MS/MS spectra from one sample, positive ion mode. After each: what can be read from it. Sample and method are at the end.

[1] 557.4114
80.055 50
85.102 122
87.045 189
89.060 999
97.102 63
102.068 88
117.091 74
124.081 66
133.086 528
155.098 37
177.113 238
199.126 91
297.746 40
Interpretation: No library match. Formula: undetermined. Small ions: 133.086 C6H13O3+, 117.091 C6H13O2+, 89.060 C4H9O2+, 87.045 C4H7O2+. Often a marker: 133.086 (polyethylene glycol unit), 89.060 (polyethylene glycol unit); isomers are possible. Elutes at 11.6 min.

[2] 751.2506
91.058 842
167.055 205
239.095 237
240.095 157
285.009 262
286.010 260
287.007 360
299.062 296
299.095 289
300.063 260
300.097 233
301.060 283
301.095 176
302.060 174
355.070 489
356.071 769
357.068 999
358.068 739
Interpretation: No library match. Formula: undetermined. Elutes at 11.8 min.

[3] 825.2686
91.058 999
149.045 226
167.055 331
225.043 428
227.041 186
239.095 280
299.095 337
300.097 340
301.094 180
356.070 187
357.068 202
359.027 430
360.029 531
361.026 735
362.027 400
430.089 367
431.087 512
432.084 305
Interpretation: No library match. Formula: undetermined. Small ions: 149.045 C5H9O5+. Elutes at 12.3 min.

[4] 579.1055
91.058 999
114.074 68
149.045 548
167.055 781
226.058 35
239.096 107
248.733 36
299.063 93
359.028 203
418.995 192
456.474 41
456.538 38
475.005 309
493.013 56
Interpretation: Likely siloxane background ion. Estimated probability 0.95. Elutes at 12.5 min.

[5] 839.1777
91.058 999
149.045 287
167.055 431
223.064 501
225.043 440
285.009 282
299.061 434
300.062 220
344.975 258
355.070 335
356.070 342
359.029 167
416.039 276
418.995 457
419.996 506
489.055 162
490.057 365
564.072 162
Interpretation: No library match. Formula: undetermined. Small ions: 149.045 C5H9O5+. Elutes at 11.6 min.

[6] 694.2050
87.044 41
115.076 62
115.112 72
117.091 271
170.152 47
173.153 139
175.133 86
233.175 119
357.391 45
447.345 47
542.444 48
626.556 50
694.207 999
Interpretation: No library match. Ranked ion formulas (unconfirmed): C24H40NO22+, score 0.28. Small ions: 173.153 C10H21O2+, 117.091 C6H13O2+, 115.112 C7H15O+, 115.076 C6H11O2+, 87.044 C4H7O2+. Elutes at 12.1 min.

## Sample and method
Source given for the study: environmental samples
Mass spectrometer: Q Exactive
This injection: method: C18 reverse phase, Q Exactive; setting: reef; depth (m): 10; material: seawater dissolved organic matter; extract: solid phase extraction (PPL), methanol elution
Data set: DOM samples from Aruba 2019
Tags: dissolved organic matter
Accession: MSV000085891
